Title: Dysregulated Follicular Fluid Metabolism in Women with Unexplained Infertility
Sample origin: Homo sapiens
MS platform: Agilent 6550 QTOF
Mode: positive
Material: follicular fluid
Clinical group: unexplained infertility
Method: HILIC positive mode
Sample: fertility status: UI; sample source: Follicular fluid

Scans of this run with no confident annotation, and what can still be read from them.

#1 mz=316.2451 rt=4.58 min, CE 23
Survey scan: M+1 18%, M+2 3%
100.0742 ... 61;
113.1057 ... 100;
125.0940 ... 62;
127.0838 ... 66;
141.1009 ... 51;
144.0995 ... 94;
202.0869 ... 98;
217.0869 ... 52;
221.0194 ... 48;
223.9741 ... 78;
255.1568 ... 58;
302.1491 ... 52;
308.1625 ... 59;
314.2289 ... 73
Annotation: Ion formula probably C17H34NO4+. This scan alone may not settle the call. Much of the strong signal is not assigned to this ion.

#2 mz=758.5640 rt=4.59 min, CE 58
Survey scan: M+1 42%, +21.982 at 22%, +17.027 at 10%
104.1061 ... 5 (C5H14NO+);
113.1057 ... 4;
124.9981 ... 16 (C2H6O4P+);
143.0794 ... 5;
184.0712 ... 100 (C5H15NO4P+);
185.0751 ... 6
Annotation: Likely formula C42H80NO8P ([M+H]+, ion C42H81NO8P+). Confidence 0.94.

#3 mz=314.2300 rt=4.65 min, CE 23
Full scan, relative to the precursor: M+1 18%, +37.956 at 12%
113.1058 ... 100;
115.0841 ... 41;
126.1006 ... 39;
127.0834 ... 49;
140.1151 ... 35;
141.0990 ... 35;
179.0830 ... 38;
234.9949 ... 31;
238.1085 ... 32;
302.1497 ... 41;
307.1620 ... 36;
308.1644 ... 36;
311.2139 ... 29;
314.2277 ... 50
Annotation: Fragments with one fitting formula: 126.1006 C6H12N3+, 113.1058 C6H13N2+.

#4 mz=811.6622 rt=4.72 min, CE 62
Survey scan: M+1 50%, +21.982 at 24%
124.9981 ... 20;
184.0715 ... 100 (C5H15NO4P+);
185.0741 ... 6
Annotation: Tentatively the lipid SM 42:3;O2 (C47H91N2O6P, [M+H]+). Confidence 0.56.

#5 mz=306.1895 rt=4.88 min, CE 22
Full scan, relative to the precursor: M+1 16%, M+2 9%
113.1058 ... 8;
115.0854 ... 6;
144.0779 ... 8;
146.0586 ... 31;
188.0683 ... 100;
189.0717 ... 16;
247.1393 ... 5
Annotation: Fragments with one fitting formula: 115.0854 C5H11N2O+, 113.1058 C6H13N2+.

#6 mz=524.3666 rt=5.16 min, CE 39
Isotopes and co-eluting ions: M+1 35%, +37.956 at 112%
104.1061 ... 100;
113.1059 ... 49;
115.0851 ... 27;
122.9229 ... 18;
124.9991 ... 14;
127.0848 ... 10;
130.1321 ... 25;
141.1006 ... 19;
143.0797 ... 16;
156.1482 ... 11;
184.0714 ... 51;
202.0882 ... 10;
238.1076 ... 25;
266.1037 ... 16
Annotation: Ion formula probably C26H55NO7P+.

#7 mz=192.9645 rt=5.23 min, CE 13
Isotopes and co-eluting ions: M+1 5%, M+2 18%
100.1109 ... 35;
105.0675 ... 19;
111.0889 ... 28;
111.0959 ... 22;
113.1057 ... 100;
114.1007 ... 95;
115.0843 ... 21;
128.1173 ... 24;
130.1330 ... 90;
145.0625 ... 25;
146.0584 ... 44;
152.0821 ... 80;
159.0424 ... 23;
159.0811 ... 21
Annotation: Not annotated.

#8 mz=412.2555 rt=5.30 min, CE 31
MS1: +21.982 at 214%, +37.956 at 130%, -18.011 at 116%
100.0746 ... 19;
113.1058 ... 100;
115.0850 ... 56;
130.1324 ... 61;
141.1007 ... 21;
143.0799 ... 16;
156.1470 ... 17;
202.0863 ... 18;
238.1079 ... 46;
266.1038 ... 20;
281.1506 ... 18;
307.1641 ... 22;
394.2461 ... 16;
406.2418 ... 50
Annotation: Ranked ion formulas (unconfirmed): C24H34N3O3+, score 0.53. The first would be C24H33N3O3 as [M+H]+. If C24H34N3O3+: fragment formulas: 394.2461 C24H32N3O2+, 281.1506 C19H21O2+, 143.0799 C6H11N2O2+, 141.1007 C7H13N2O+, 130.1324 C6H16N3+, 115.0850 C5H11N2O+, 113.1058 C6H13N2+, 100.0746 C5H10NO+. Neutral losses: H2O to 394.2461.

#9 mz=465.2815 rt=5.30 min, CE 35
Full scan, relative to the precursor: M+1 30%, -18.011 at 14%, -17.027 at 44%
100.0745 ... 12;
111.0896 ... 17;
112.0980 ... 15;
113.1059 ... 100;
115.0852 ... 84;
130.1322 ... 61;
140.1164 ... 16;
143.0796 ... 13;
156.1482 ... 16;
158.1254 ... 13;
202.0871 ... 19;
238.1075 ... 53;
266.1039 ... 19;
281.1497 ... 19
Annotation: Fragments with one fitting formula: 143.0796 C6H11N2O2+, 140.1164 C7H14N3+, 130.1322 C6H16N3+, 115.0852 C5H11N2O+, 113.1059 C6H13N2+.

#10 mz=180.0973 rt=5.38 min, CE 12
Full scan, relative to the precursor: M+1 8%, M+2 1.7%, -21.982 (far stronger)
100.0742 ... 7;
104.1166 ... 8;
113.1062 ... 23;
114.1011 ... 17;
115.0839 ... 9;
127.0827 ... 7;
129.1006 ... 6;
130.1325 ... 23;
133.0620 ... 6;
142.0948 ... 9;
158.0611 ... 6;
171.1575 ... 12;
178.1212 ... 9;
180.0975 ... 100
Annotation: Ion formula probably C8H15NNaO2+. Another ion of the same compound would help confirm this.

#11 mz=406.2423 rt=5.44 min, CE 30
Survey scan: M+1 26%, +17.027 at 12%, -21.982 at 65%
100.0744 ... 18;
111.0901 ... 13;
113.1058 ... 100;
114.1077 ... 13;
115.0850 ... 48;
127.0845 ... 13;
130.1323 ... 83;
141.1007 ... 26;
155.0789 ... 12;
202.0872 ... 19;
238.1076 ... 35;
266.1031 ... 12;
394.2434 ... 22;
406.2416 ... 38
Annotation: Fragments with one fitting formula: 130.1323 C6H16N3+, 115.0850 C5H11N2O+, 113.1058 C6H13N2+, 111.0901 C6H11N2+.

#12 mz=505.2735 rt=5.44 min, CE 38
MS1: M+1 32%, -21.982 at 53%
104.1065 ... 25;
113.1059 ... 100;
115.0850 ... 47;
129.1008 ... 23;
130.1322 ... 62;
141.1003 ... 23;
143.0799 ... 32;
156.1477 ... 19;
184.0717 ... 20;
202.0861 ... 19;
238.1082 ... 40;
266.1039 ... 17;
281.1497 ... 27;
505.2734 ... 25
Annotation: Fragments with one fitting formula: 156.1477 C8H18N3+, 143.0799 C6H11N2O2+, 130.1322 C6H16N3+, 115.0850 C5H11N2O+, 113.1059 C6H13N2+, 104.1065 C5H14NO+.

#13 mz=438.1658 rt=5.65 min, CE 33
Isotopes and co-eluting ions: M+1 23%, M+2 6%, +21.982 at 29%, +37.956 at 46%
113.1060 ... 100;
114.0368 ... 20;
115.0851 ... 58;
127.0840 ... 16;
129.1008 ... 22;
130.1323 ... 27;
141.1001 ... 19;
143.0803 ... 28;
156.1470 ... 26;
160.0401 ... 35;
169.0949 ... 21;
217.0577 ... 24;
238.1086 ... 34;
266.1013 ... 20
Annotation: Fragments with one fitting formula: 143.0803 C6H11N2O2+, 130.1323 C6H16N3+, 115.0851 C5H11N2O+, 113.1060 C6H13N2+.

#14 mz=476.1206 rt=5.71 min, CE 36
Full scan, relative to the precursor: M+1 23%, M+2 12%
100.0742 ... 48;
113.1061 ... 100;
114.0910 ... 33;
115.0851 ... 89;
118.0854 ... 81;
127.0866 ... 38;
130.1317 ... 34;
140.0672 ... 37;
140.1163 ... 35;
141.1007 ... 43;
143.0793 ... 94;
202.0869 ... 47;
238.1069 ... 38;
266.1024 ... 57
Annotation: Ranked ion formulas (unconfirmed): C20H22N5O7S+, score 0.09. Fragments with one fitting formula: 140.1163 C7H14N3+, 118.0854 C5H12NO2+, 115.0851 C5H11N2O+, 114.0910 C6H12NO+, 113.1061 C6H13N2+.

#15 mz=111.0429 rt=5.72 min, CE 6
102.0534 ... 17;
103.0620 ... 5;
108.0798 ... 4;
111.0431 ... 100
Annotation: Ion formula probably C6H7O2+.

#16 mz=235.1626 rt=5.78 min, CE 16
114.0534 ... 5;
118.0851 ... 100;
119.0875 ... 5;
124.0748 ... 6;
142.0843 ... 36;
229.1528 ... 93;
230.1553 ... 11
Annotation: The ion at 118.0851 would be the monomer if this is a proton-bound dimer. Fragments with one fitting formula: 118.0851 C5H12NO2+. The spectrum may be mixed.

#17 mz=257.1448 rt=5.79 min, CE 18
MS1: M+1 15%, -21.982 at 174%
113.1058 ... 6 (C6H13N2+ loss of C4H9NaO4);
114.1266 ... 6 (C7H16N+ loss of C3H6NNaO4);
118.0852 ... 19 (C5H12NO2+ loss of C5H10NNaO2);
140.0665 ... 100 (C5H11NNaO2+ loss of C5H11NO2);
141.0692 ... 5;
144.1000 ... 14 (C7H14NO2+ loss of C3H8NNaO2);
164.9272 ... 4;
252.1604 ... 4
Annotation: Ion formula probably C10H22N2NaO4+. Confidence 0.84.

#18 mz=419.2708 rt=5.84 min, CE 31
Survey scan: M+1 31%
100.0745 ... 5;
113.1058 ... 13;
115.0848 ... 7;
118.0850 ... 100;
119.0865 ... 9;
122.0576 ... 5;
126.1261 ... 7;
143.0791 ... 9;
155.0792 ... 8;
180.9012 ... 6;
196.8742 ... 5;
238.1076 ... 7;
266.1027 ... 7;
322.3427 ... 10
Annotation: Fragments with one fitting formula: 126.1261 C8H16N+, 118.0850 C5H12NO2+, 115.0848 C5H11N2O+, 113.1058 C6H13N2+.

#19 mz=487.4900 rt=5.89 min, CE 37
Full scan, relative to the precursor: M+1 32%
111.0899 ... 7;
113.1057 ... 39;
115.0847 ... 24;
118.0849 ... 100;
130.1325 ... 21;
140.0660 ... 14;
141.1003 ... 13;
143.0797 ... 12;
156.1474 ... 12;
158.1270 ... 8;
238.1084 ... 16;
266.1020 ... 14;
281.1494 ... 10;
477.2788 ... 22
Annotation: Fragments with one fitting formula: 158.1270 C7H16N3O+, 156.1474 C8H18N3+, 143.0797 C6H11N2O2+, 130.1325 C6H16N3+, 118.0849 C5H12NO2+, 115.0847 C5H11N2O+, 113.1057 C6H13N2+, 111.0899 C6H11N2+.

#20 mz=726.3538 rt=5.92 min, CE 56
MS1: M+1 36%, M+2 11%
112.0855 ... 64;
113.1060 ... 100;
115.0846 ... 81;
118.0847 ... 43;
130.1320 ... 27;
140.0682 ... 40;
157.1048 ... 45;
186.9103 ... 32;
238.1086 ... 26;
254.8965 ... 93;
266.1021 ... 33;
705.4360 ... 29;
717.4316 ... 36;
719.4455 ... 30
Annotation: Fragments with one fitting formula: 130.1320 C6H16N3+, 118.0847 C5H12NO2+, 113.1060 C6H13N2+, 112.0855 C5H10N3+.

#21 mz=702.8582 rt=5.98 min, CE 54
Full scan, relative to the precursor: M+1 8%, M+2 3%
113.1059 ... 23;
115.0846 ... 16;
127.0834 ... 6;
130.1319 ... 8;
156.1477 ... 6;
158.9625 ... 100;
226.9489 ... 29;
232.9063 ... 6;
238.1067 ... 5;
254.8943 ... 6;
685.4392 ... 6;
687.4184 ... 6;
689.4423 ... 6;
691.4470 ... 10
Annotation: Fragments with one fitting formula: 156.1477 C8H18N3+, 130.1319 C6H16N3+, 113.1059 C6H13N2+.

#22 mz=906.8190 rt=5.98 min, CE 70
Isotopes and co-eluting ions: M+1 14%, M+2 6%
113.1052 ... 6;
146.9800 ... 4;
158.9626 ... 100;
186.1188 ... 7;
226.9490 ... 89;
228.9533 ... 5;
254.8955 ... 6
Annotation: Reads as salt cluster ion (C13H13O26Na14+). This scan alone may not settle the call. Confidence 0.76.

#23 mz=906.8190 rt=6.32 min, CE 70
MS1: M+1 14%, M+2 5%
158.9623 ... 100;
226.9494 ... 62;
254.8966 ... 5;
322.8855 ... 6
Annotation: Reads as salt cluster ion (C13H9O22F6Na12+). Confidence 0.76.

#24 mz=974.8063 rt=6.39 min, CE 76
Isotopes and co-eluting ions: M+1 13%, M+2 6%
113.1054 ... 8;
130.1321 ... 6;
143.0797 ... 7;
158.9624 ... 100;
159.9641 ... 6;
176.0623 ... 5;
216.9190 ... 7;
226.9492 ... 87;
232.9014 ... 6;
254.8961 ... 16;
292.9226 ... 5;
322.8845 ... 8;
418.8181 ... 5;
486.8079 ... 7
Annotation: Fragments with one fitting formula: 143.0797 C6H11N2O2+, 130.1321 C6H16N3+, 113.1054 C6H13N2+.

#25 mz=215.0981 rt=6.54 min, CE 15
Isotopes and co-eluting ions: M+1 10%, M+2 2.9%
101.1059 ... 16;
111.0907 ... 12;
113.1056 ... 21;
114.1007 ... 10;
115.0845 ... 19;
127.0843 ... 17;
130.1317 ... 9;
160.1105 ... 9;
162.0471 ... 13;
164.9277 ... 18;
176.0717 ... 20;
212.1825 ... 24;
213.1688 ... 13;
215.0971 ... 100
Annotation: Ion formula probably C7H16N2NaO4+. This scan alone may not settle the call.

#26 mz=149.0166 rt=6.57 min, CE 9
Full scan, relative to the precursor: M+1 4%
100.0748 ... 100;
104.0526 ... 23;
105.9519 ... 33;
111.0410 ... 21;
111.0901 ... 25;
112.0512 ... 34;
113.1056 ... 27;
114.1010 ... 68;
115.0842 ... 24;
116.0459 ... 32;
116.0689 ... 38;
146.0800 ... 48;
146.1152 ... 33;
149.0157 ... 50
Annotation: Unknown.

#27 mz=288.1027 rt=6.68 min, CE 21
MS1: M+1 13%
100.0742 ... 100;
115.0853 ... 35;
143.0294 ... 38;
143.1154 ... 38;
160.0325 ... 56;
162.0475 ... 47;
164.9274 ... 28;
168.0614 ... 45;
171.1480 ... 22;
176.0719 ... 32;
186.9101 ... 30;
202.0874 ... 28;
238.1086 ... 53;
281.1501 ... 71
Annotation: Ion formula probably C10H19NNaO7+. Another ion of the same compound would help confirm this. Much of the strong signal is not assigned to this ion.

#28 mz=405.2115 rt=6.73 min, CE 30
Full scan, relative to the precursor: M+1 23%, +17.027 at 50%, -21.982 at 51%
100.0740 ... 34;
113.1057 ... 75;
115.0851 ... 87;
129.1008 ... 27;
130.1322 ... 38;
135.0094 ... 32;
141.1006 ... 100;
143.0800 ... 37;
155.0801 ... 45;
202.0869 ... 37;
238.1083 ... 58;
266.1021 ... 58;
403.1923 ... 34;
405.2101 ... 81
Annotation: Fragments with one fitting formula: 143.0800 C6H11N2O2+, 130.1322 C6H16N3+, 115.0851 C5H11N2O+, 113.1057 C6H13N2+.

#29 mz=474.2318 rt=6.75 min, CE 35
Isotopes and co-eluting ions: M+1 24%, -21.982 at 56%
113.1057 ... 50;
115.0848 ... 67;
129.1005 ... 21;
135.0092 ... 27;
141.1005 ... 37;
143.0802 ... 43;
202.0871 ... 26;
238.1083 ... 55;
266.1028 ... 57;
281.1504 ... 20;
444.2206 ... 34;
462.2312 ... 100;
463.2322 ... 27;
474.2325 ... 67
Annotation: Neutral losses: CH2O to 444.2206. Fragments with one fitting formula: 143.0802 C6H11N2O2+, 115.0848 C5H11N2O+, 113.1057 C6H13N2+.
